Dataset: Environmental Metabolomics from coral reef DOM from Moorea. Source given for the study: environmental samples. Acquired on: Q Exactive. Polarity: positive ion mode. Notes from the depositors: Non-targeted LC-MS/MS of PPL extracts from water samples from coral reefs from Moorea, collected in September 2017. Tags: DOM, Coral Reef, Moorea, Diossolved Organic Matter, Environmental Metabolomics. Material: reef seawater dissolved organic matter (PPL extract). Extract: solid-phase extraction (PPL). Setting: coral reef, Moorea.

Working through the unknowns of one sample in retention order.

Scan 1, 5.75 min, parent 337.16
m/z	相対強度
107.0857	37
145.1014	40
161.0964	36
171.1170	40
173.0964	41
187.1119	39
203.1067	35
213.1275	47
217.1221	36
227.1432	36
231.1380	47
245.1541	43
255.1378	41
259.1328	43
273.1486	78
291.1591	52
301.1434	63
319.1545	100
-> Probably not a sample metabolite as such: calcium adduct ion, CaC13H31NO4S+.

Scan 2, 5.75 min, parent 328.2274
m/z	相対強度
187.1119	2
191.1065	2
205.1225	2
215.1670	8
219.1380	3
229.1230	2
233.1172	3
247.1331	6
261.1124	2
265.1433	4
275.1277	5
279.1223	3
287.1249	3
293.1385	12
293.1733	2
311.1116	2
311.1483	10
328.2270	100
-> No annotation.

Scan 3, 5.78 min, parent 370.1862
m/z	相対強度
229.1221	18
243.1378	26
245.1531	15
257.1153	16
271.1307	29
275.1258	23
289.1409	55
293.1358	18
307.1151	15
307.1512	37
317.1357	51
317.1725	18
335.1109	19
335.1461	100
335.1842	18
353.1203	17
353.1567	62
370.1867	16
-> No annotation.

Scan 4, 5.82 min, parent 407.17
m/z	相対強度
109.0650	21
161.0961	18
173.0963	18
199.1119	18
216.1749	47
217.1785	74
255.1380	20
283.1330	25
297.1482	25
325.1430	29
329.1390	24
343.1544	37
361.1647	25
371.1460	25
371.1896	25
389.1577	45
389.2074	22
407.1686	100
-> Small ions: 109.0650 C7H9O+.

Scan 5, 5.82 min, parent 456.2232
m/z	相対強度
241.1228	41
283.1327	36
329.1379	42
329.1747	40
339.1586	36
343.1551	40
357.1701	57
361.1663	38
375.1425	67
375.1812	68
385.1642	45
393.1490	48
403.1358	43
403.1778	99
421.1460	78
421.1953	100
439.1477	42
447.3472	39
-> No annotation.

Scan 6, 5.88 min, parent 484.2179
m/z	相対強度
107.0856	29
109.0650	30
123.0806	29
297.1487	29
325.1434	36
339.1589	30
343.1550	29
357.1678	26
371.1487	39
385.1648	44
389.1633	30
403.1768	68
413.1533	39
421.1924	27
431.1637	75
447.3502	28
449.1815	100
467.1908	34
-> Small ions: 123.0806 C8H11O+, 109.0650 C7H9O+, 107.0856 C8H11+.

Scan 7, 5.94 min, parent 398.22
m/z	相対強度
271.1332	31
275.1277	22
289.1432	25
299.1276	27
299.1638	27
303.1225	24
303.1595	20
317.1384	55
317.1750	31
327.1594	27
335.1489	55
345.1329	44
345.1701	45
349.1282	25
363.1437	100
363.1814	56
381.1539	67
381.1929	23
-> Not annotated.

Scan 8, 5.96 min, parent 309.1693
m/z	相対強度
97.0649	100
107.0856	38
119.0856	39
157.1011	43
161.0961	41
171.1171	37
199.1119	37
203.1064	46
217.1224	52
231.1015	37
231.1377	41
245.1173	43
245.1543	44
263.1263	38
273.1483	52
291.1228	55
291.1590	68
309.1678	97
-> Small ions: 171.1171 C13H15+, 157.1011 C12H13+, 119.0856 C9H11+, 107.0856 C8H11+, 97.0649 C6H9O+.

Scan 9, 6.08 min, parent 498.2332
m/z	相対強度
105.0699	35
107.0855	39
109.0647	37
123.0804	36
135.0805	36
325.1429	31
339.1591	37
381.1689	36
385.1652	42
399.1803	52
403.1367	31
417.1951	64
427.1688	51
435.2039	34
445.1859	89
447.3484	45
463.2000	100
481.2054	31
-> Small ions: 135.0805 C9H11O+, 123.0804 C8H11O+, 109.0647 C7H9O+, 107.0855 C8H11+, 105.0699 C8H9+.

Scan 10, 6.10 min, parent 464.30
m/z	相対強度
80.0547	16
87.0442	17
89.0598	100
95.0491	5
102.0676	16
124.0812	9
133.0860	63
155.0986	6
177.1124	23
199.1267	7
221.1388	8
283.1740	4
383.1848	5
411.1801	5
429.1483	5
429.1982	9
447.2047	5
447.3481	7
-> Small ions: 133.0860 C6H13O3+, 89.0598 C4H9O2+, 87.0442 C4H7O2+. Possible markers: 133.0860 (polyethylene glycol unit), 89.0598 (polyethylene glycol unit).

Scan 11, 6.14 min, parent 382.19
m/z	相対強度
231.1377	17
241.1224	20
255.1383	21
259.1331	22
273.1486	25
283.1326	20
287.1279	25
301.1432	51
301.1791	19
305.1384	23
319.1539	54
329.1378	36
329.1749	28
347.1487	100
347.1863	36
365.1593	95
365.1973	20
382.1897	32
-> Likely metal adduct ion.

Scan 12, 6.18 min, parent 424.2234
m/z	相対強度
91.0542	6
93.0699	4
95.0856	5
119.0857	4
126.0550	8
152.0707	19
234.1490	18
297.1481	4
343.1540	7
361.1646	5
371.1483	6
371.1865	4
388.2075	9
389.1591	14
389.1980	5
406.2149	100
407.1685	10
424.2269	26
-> Small ions: 152.0707 C8H10NO2+, 126.0550 C6H8NO2+, 91.0542 C7H7+.

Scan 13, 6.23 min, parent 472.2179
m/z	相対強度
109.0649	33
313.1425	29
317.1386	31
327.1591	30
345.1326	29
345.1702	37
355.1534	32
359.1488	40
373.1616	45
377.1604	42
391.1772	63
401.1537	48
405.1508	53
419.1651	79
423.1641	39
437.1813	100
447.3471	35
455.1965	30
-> Small ions: 109.0649 C7H9O+.

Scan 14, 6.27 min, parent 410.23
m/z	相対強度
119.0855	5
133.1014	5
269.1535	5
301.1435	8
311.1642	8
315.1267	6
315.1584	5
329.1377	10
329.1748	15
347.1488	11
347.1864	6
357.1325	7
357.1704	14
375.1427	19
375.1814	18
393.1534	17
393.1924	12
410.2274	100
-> Small ions: 133.1014 C10H13+, 119.0855 C9H11+.

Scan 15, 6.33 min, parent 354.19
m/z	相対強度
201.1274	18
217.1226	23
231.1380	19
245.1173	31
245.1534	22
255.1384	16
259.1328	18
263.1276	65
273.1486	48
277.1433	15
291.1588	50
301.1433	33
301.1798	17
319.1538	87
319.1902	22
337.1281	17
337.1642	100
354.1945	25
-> No confident match or formula.

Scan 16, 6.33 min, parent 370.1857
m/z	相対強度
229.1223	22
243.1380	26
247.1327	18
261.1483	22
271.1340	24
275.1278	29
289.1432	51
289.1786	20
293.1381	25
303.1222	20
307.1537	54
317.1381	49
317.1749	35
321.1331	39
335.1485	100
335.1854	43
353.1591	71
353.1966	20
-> No annotation.

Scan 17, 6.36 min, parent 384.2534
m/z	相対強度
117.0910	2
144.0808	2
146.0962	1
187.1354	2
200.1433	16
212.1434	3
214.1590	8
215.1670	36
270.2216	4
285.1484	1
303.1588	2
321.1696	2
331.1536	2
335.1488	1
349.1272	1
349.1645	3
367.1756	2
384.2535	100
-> Small ions: 144.0808 C10H10N+.

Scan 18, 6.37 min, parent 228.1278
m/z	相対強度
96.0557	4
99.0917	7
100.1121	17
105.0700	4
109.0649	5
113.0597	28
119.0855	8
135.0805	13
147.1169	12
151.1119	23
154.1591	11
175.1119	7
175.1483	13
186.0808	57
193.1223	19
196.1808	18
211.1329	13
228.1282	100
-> Small ions: 154.1591 C10H20N+, 151.1119 C10H15O+, 147.1169 C11H15+, 119.0855 C9H11+, 105.0700 C8H9+, 100.1121 C6H14N+, 99.0917 C5H11N2+, 96.0557 C4H6N3+.

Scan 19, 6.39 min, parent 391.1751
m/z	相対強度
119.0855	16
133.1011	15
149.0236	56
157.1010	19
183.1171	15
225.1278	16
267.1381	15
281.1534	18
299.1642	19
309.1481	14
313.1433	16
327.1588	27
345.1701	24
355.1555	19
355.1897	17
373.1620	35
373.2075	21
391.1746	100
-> Small ions: 157.1010 C12H13+, 133.1011 C10H13+, 119.0855 C9H11+.

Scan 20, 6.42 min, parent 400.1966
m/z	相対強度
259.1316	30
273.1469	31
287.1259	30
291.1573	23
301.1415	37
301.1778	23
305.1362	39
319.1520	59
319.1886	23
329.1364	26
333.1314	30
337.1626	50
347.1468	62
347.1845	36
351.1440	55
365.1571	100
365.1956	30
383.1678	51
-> Not annotated.

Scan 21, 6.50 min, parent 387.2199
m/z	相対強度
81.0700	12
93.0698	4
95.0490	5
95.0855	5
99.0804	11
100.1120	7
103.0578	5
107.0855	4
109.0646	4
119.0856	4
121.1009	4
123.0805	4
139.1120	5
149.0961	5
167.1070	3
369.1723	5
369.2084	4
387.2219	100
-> Small ions: 167.1070 C10H15O2+, 149.0961 C10H13O+, 139.1120 C9H15O+, 123.0805 C8H11O+, 121.1009 C9H13+, 119.0856 C9H11+, 109.0646 C7H9O+, 107.0855 C8H11+, 100.1120 C6H14N+, 99.0804 C6H11O+, 95.0855 C7H11+, 95.0490 C6H7O+, 93.0698 C7H9+, 81.0700 C6H9+.

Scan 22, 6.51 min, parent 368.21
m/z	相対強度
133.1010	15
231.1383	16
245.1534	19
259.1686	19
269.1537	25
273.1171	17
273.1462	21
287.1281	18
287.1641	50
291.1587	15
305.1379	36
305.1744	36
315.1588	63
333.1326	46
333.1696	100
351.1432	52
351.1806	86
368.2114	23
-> Probably not a sample metabolite as such: calcium adduct ion, CaC18H34NO4+.

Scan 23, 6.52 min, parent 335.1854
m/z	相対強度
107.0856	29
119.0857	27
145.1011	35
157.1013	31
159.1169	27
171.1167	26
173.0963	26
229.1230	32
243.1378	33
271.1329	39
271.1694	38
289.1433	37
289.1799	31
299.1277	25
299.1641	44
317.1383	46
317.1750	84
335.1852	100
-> Small ions: 171.1167 C13H15+, 159.1169 C12H15+, 157.1013 C12H13+, 145.1011 C11H13+, 119.0857 C9H11+, 107.0856 C8H11+.

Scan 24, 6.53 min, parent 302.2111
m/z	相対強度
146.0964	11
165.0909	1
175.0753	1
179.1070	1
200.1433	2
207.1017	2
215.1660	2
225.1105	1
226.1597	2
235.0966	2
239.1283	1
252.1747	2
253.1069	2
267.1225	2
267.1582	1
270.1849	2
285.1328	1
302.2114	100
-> Small ions: 146.0964 C10H12N+.

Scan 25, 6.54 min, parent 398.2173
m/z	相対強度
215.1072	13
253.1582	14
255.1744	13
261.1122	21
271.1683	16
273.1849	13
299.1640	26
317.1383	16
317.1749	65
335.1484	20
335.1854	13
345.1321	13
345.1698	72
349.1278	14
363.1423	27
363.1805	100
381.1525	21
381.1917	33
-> No annotation.
